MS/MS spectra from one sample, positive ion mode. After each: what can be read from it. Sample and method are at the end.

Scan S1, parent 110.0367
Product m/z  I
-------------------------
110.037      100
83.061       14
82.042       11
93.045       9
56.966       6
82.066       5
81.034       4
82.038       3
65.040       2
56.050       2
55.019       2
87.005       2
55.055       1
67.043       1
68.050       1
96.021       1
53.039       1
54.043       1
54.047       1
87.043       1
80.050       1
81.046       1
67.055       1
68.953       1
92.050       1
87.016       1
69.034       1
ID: Losses from the precursor: CO to 82.042. Collision energy 27.5.

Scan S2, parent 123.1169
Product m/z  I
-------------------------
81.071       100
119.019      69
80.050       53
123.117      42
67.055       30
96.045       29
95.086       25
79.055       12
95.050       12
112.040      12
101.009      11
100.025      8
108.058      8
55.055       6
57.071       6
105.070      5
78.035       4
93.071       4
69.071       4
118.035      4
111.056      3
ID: Ion formula probably C9H15+. The call may need more than this one scan. Collision energy 27.5.

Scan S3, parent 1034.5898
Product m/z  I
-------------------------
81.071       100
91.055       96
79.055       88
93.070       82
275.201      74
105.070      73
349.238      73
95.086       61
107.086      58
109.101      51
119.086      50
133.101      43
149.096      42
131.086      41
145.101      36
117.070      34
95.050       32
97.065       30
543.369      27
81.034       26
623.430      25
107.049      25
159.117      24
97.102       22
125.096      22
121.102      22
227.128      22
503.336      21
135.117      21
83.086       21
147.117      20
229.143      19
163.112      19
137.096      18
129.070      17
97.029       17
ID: Fragments with one fitting formula: 163.112 C11H15O+, 159.117 C12H15+, 149.096 C10H13O+, 147.117 C11H15+, 145.101 C11H13+, 137.096 C9H13O+, 135.117 C10H15+, 133.101 C10H13+, 131.086 C10H11+, 129.070 C10H9+, 125.096 C8H13O+, 121.102 C9H13+, 119.086 C9H11+, 117.070 C9H9+, 109.101 C8H13+, 107.086 C8H11+, 107.049 C7H7O+, 105.070 C8H9+, 97.102 C7H13+, 97.065 C6H9O+, 97.029 C5H5O2+, 95.086 C7H11+, 95.050 C6H7O+, 93.070 C7H9+, 91.055 C7H7+, 81.034 C5H5O+. Collision energy 27.5.

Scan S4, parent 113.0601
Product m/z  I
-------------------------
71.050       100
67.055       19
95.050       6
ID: Likely formula C6H8O2 ([M+H]+, ion C6H9O2+). Estimated probability 0.75. Collision energy 27.5.
Fragment ions: 67.055 = C5H7+; 71.050 = C4H7O+; 95.050 = C6H7O+

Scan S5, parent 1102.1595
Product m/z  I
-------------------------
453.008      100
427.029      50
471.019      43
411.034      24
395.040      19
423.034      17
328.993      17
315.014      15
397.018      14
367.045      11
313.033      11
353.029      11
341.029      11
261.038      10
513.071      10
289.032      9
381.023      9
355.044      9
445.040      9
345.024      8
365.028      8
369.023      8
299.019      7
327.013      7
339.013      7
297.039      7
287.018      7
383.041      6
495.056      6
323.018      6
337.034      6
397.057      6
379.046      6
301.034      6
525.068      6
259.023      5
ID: Ion formula probably C46H40NO31+. Estimated probability 0.60. Collision energy 27.5.
Fragment ions: 259.023 = C13H7O6+; 297.039 = C16H9O6+; 301.034 = C15H9O7+; 313.033 = C16H9O7+; 341.029 = C17H9O8+; 345.024 = C16H9O9+; 355.044 = C18H11O8+; 367.045 = C19H11O8+; 379.046 = C20H11O8+; 383.041 = C19H11O9+; 395.040 = C20H11O9+; 411.034 = C20H11O10+; 423.034 = C21H11O10+; 427.029 = C20H11O11+; 445.040 = C20H13O12+; 471.019 = C21H11O13+; 495.056 = C24H15O12+

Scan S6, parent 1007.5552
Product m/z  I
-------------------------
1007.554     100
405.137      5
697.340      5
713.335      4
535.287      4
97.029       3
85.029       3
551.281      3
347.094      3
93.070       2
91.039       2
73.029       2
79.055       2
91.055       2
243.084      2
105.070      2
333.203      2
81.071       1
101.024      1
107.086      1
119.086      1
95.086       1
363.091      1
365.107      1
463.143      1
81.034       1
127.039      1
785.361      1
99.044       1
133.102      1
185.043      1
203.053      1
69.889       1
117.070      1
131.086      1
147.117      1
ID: Ion formula probably C51H84NaO18+. Estimated probability 0.64. Collision energy 27.5.
Fragment ions: 73.029 = C3H5O2+; 79.055 = C6H7+; 81.034 = C5H5O+; 81.071 = C6H9+; 85.029 = C4H5O2+; 91.039 = C3H7O3+; 91.055 = C7H7+; 93.070 = C7H9+; 95.086 = C7H11+; 97.029 = C5H5O2+; 99.044 = C5H7O2+; 101.024 = C4H5O3+; 105.070 = C8H9+; 107.086 = C8H11+; 117.070 = C9H9+; 119.086 = C9H11+; 127.039 = C6H7O3+; 131.086 = C10H11+; 133.102 = C10H13+; 147.117 = C11H15+; 185.043 = C6H10NaO5+; 203.053 = C6H12NaO6+; 243.084 = C9H16NaO6+; 333.203 = C18H30NaO4+; 347.094 = C12H20NaO10+; 405.137 = C15H26NaO11+; 697.340 = C33H54NaO14+; 713.335 = C33H54NaO15+; 785.361 = C38H57O17+; 1007.554 = C51H84NaO18+ (precursor)

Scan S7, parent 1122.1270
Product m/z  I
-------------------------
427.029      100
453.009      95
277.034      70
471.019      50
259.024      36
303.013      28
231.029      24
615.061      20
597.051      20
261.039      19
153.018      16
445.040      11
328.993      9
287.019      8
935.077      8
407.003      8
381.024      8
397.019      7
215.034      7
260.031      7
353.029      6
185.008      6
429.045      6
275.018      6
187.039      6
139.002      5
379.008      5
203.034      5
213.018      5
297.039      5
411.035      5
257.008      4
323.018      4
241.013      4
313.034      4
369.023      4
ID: Tentatively Platycaryanin A, O=C(OC1OC2COC(=O)c3cc(O)c(Oc4c(C(=O)O)cc(O)c(O)c4O)c(O)c3-c3c(cc(O)c(O)c3O)C(=O)OC2C2OC(=O)c3cc(O)c(O)c(O)c3-c3c(cc(O)c(O)c3O)C(=O)OC12)c1cc(O)c(O)c(O)c1 or a related isomer (C48H32O31, [M+NH4]+). Estimated probability 0.52. Collision energy 27.5.
Fragment ions: 153.018 = C7H5O4+; 185.008 = C7H5O6+; 187.039 = C11H7O3+; 203.034 = C11H7O4+; 215.034 = C12H7O4+; 231.029 = C12H7O5+; 259.024 = C13H7O6+; 261.039 = C13H9O6+; 275.018 = C13H7O7+; 277.034 = C13H9O7+; 297.039 = C16H9O6+; 313.034 = C16H9O7+; 411.035 = C20H11O10+; 427.029 = C20H11O11+; 429.045 = C20H13O11+; 445.040 = C20H13O12+; 471.019 = C21H11O13+; 935.077 = C41H27O26+

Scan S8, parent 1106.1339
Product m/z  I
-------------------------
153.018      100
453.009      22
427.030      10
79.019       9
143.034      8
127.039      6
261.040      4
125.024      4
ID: Fragments with one fitting formula: 143.034 C6H7O4+, 127.039 C6H7O3+. Collision energy 27.5.

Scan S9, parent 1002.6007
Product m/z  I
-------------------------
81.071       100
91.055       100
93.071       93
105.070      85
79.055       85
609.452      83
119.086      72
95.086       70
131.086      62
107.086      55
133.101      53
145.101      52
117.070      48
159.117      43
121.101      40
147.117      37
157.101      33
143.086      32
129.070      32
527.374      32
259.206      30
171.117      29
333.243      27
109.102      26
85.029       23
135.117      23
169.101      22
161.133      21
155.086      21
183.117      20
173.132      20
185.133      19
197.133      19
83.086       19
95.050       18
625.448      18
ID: Ion formula probably C51H88NO18+. Estimated probability 0.63. Collision energy 27.5.
Fragment ions: 79.055 = C6H7+; 81.071 = C6H9+; 83.086 = C6H11+; 85.029 = C4H5O2+; 91.055 = C7H7+; 93.071 = C7H9+; 95.050 = C6H7O+; 95.086 = C7H11+; 105.070 = C8H9+; 107.086 = C8H11+; 109.102 = C8H13+; 117.070 = C9H9+; 119.086 = C9H11+; 121.101 = C9H13+; 129.070 = C10H9+; 131.086 = C10H11+; 133.101 = C10H13+; 135.117 = C10H15+; 143.086 = C11H11+; 145.101 = C11H13+; 147.117 = C11H15+; 155.086 = C12H11+; 157.101 = C12H13+; 159.117 = C12H15+; 161.133 = C12H17+; 169.101 = C13H13+; 171.117 = C13H15+; 173.132 = C13H17+; 183.117 = C14H15+; 185.133 = C14H17+; 197.133 = C15H17+; 259.206 = C18H27O+; 333.243 = C21H33O3+; 609.452 = C39H61O5+; 625.448 = C39H61O6+

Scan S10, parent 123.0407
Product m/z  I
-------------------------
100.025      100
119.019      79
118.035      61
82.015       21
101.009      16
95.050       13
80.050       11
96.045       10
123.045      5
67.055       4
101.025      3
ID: Reads as magnesium adduct ion (MgC4H7N2O+). Estimated probability 0.82. Collision energy 27.5.

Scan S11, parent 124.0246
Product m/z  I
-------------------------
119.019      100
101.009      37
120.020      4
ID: Reads as magnesium adduct ion (MgC4H6NO2+). Estimated probability 0.91. Collision energy 27.5.

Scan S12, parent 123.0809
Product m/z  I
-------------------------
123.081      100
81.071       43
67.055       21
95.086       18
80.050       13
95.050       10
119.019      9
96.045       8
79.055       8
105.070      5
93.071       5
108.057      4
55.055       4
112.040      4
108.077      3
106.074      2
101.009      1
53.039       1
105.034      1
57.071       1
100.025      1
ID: Ion formula probably C8H11O+. The call may need more than this one scan. Estimated probability 0.63. Collision energy 27.5.
Fragment ions: 55.055 = C4H7+; 67.055 = C5H7+; 79.055 = C6H7+; 81.071 = C6H9+; 93.071 = C7H9+; 95.050 = C6H7O+; 95.086 = C7H11+; 105.070 = C8H9+; 108.057 = C7H8O+•; 123.081 = C8H11O+ (precursor)

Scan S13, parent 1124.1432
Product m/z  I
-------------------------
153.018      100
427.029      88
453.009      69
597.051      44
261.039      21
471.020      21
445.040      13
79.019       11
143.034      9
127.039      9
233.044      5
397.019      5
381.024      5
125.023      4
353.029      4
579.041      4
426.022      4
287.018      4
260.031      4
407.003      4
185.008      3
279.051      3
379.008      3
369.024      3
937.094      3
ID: Likely formula C48H34O31 ([M+NH4]+, ion C48H38NO31+). Estimated probability 0.97. Collision energy 27.5.
Chance of each structure for C48H34O31 [M+NH4]+: 18% O=C(OC1OC2COC(=O)c3cc(O)c(Oc4c(C(=O)O)cc(O)c(O)c4O)c(O)c3-c3c(cc(O)c(O)c3O)C(=O)OC2C(OC(=O)c2cc(O)c(O)c(O)c2)C1OC(=O)c1cc(O)c(O)c(O)c1)c1cc(O)c(O)c(O)c1; 14% Rugosin A, O=C(OC1OC2COC(=O)c3cc(Oc4c(C(=O)O)cc(O)c(O)c4O)c(O)c(O)c3-c3c(cc(O)c(O)c3O)C(=O)OC2C(OC(=O)c2cc(O)c(O)c(O)c2)C1OC(=O)c1cc(O)c(O)c(O)c1)c1cc(O)c(O)c(O)c1; 5% O=C(O)c1cc(O)c(O)c(Oc2c(O)c(O)c(O)c3c2C(=O)OC2C(COC(=O)c4cc(O)c(O)c(O)c4-3)OC(OC(=O)c3cc(O)c(O)c(O)c3)C(OC(=O)c3cc(O)c(O)c(O)c3)C2OC(=O)c2cc(O)c(O)c(O)c2)c1; 63% none of these
Fragment ions: 79.019 = C5H3O+; 125.023 = C6H5O3+; 127.039 = C6H7O3+; 143.034 = C6H7O4+; 153.018 = C7H5O4+; 233.044 = C12H9O5+; 261.039 = C13H9O6+; 427.029 = C20H11O11+; 445.040 = C20H13O12+; 471.020 = C21H11O13+

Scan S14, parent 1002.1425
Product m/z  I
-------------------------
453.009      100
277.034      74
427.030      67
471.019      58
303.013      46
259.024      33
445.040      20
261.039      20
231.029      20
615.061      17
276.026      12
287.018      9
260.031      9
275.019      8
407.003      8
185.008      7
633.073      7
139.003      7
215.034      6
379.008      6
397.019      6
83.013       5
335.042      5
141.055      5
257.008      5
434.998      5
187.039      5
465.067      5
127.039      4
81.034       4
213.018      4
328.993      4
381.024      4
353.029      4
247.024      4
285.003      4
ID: Ion formula probably C42H36NO28+. Class: Tannins. Estimated probability 0.81. Collision energy 27.5.
Fragment ions: 81.034 = C5H5O+; 83.013 = C4H3O2+; 127.039 = C6H7O3+; 141.055 = C7H9O3+; 185.008 = C7H5O6+; 187.039 = C11H7O3+; 215.034 = C12H7O4+; 231.029 = C12H7O5+; 259.024 = C13H7O6+; 261.039 = C13H9O6+; 275.019 = C13H7O7+; 276.026 = C13H8O7+•; 277.034 = C13H9O7+; 427.030 = C20H11O11+; 445.040 = C20H13O12+; 465.067 = C20H17O13+; 471.019 = C21H11O13+; 615.061 = C27H19O17+; 633.073 = C27H21O18+

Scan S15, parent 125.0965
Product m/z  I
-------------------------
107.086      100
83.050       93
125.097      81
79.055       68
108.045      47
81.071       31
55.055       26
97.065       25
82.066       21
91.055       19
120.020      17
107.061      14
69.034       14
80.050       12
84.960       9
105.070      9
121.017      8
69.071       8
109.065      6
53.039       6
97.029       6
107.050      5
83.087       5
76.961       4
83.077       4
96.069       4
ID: Likely formula C8H12O ([M+H]+, ion C8H13O+). Estimated probability 0.76. Collision energy 27.5.
Chance of each structure for C8H12O [M+H]+: 11% 2,4-dimethylcyclohex-2-en-1-one, CC1=CC(C)CCC1=O; 7% 3,4-dimethylcyclohex-2-en-1-one, CC1=CC(=O)CCC1C; 3% 1-(5-methylcyclopenten-1-yl)ethanone, CC(=O)C1=CCCC1C; 3% 2,3-Dimethyl-2-cyclohexen-1-one, CC1=C(C)C(=O)CCC1; 76% none of these
Fragment ions: 53.039 = C4H5+; 69.034 = C4H5O+; 69.071 = C5H9+; 79.055 = C6H7+; 81.071 = C6H9+; 83.050 = C5H7O+; 91.055 = C7H7+; 97.065 = C6H9O+; 107.086 = C8H11+; 109.065 = C7H9O+; 125.097 = C8H13O+ (precursor)

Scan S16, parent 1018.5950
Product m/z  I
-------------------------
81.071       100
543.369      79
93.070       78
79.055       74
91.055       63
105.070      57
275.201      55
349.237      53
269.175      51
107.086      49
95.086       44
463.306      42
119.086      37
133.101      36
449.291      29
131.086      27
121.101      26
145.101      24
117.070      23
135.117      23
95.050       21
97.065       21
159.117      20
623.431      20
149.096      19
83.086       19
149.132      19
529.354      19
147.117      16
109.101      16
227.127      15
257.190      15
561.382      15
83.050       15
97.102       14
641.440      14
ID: Ion formula probably C51H88NO19+. Estimated probability 0.56. Collision energy 27.5.
Fragment ions: 79.055 = C6H7+; 81.071 = C6H9+; 83.050 = C5H7O+; 83.086 = C6H11+; 91.055 = C7H7+; 93.070 = C7H9+; 95.050 = C6H7O+; 95.086 = C7H11+; 97.065 = C6H9O+; 97.102 = C7H13+; 105.070 = C8H9+; 107.086 = C8H11+; 109.101 = C8H13+; 117.070 = C9H9+; 119.086 = C9H11+; 121.101 = C9H13+; 131.086 = C10H11+; 133.101 = C10H13+; 135.117 = C10H15+; 145.101 = C11H13+; 147.117 = C11H15+; 149.096 = C10H13O+; 149.132 = C11H17+; 159.117 = C12H15+; 227.127 = C12H19O4+; 257.190 = C18H25O+; 269.175 = C15H25O4+; 275.201 = C18H27O2+; 349.237 = C21H33O4+; 449.291 = C26H41O6+; 463.306 = C27H43O6+; 641.440 = C39H61O7+

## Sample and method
Organism listed for the study: Bergenia purpurascens
Instrument: Q Exactive
Study: Reference metabolome of Bergenia purpurascens, several tissues, redundant spectra removed
